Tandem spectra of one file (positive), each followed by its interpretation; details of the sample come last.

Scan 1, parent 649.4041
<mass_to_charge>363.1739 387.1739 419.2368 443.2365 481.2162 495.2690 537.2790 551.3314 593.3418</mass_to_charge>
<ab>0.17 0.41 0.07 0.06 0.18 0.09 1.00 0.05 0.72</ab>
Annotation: Mass differences fit C4H8 to 593.3418. Tentative formulas, best first: C40H58O5P+ (97% of fragment height); C30H57N4O11+ (97% of fragment height). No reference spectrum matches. RT 992 s.

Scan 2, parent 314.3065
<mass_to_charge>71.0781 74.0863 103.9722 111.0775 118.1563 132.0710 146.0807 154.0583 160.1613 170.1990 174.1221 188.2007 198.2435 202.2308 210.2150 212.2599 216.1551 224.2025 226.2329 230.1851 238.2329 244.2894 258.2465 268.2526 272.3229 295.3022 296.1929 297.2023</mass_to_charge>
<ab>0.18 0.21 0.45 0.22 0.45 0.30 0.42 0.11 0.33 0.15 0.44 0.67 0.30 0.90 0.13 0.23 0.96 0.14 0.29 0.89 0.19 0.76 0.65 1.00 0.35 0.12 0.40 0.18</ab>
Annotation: Tentative composition C19H40NO2+. Some main peaks are unassigned, so the spectrum may be mixed. RT 1036 s.

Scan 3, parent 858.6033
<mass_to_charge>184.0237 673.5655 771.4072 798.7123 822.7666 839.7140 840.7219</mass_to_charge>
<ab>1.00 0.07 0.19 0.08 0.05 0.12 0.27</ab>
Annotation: A weak lead: PC 42:8, C50H84NO8P, [M+H]+. RT 1107 s.
Peaks:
  184.0237 = C7H6NO5+

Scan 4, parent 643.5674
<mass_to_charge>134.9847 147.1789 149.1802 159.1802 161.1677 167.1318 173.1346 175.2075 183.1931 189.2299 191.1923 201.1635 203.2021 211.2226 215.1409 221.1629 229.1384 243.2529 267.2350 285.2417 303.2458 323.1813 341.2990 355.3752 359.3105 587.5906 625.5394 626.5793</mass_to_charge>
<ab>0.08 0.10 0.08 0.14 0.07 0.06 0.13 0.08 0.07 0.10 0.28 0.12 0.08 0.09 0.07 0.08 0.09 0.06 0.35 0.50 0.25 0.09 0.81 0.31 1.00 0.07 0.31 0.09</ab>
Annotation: Tentative composition C42H75O4+. Some main peaks are unassigned, so the spectrum may be mixed. RT 1151 s.

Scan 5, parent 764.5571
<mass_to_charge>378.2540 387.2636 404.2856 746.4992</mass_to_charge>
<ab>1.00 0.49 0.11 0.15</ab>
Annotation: The ion is C44H79NO7P+. This scan alone may not settle the call. RT 1290 s.

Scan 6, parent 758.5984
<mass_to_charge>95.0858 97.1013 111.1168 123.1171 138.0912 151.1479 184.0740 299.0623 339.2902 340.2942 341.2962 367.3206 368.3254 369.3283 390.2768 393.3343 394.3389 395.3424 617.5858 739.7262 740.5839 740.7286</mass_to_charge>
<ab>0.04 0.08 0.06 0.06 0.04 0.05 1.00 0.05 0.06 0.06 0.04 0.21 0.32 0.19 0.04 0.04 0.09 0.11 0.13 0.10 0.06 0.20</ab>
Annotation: Fragments with one fitting formula: 123.1171 C9H15+, 111.1168 C8H15+, 97.1013 C7H13+. No formula scored well. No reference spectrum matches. RT 1397 s.

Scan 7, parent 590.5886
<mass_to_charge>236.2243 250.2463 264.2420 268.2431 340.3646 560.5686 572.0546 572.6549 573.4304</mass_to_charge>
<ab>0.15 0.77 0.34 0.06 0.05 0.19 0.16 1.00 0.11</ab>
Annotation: The ion is C39H76NO2+. This scan alone may not settle the call. Some main peaks are unassigned, so the spectrum may be mixed. RT 1457 s.

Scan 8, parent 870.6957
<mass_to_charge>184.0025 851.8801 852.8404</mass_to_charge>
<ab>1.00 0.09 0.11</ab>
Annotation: The ion is C50H97NO8P+. This scan alone may not settle the call. RT 1465 s.

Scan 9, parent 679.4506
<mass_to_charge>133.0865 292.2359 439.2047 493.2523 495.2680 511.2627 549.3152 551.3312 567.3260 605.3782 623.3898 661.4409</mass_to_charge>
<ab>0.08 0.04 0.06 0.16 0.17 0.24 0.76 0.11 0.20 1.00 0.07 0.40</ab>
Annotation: Mass differences fit H2O to 661.4409. Fragments with one fitting formula: 133.0865 C6H13O3+. Tentative formulas, best first: C32H63N4O11+ (95% of fragment height). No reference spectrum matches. RT 1582 s.

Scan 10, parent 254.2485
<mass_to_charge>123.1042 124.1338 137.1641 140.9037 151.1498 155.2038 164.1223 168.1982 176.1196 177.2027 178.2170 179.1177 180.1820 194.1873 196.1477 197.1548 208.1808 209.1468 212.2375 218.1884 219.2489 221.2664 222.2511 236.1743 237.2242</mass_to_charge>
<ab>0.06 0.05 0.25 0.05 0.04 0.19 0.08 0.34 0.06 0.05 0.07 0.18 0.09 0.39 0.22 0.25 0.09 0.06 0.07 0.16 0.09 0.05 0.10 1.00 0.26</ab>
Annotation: Tentative composition C16H32NO+. Some main peaks are unassigned, so the spectrum may be mixed. RT 1586 s.

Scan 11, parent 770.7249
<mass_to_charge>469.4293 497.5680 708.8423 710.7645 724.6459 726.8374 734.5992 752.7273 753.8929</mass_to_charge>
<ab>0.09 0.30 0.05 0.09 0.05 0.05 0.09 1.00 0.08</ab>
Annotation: Tentative composition C47H96NO6+. This ion alone may not settle the call. RT 1627 s.

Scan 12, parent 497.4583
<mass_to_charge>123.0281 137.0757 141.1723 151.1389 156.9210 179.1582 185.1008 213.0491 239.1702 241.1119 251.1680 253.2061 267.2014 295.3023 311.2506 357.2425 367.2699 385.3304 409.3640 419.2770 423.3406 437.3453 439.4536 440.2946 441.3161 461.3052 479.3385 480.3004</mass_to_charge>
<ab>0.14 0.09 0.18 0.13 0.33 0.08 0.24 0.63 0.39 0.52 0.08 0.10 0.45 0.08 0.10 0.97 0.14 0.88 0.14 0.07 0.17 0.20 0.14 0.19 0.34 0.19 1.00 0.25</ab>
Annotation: Tentative composition C31H61O4+. This scan alone may not settle the call. Some main peaks are unassigned, so the spectrum may be mixed. RT 1629 s.

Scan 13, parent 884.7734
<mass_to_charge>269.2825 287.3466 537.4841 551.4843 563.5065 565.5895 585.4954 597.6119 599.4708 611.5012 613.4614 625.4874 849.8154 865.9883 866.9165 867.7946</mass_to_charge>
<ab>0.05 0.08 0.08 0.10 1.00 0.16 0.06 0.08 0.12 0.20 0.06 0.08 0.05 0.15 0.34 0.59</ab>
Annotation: Likely formula C56H98O6 ([M+NH4]+, ion C56H102NO6+). RT 1650 s.

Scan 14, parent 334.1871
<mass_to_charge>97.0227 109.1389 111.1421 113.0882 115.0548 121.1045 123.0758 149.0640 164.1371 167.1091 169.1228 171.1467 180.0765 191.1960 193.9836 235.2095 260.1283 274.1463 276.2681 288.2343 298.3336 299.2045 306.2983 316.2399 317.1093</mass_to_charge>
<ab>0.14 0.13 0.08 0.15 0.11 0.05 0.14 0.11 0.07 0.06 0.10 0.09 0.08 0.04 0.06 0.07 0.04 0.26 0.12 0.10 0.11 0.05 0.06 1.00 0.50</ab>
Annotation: Fragments with one fitting formula: 169.1228 C10H17O2+, 115.0548 C9H7+. No formula scored well. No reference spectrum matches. RT 1853 s.

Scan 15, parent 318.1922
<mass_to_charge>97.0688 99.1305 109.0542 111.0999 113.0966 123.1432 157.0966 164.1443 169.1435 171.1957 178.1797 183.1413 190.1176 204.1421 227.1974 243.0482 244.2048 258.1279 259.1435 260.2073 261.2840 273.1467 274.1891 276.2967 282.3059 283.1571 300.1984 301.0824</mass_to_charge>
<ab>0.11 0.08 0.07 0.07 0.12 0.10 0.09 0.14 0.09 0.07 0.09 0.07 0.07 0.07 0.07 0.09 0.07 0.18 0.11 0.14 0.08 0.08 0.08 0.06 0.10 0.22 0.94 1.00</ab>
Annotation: Fragments with one fitting formula: 164.1443 C11H18N+, 113.0966 C7H13O+. No formula scored well. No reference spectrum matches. RT 1890 s.

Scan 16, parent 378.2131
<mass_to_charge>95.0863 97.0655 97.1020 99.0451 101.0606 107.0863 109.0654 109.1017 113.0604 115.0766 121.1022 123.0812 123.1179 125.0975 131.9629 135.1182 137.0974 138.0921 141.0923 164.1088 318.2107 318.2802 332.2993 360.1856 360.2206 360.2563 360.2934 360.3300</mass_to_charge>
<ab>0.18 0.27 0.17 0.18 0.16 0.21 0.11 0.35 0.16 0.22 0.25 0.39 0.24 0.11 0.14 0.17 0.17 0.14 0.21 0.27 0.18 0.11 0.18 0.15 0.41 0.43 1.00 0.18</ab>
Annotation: Tentative composition C17H32NO8+. This spectrum alone may not be enough to confirm it. RT 2032 s.
Structure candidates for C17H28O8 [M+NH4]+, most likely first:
  C(OCC(COCC1CO1)(COCC1CO1)COCC1CO1)C1CO1: 0.13
  none of these: 0.87
Peaks:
  141.0923 = C8H13O2+
  137.0974 = C9H13O+
  135.1182 = C10H15+
  123.1179 = C9H15+
  123.0812 = C8H11O+
  121.1022 = C9H13+
  115.0766 = C6H11O2+
  113.0604 = C6H9O2+
  109.1017 = C8H13+
  109.0654 = C7H9O+
  107.0863 = C8H11+
  101.0606 = C5H9O2+
  99.0451 = C5H7O2+
  97.1020 = C7H13+
  97.0655 = C6H9O+
  95.0863 = C7H11+

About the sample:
Source: Homo sapiens
Acquired on: LTQ Orbitrap Velos
Preparation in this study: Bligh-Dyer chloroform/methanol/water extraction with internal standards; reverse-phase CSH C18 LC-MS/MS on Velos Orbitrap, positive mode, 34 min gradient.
Material: cells
Time: 24 h
Strain: HEK293T-ACE2
Treatment: SARS-CoV-2 infection (USA-WA1/2020)
Project: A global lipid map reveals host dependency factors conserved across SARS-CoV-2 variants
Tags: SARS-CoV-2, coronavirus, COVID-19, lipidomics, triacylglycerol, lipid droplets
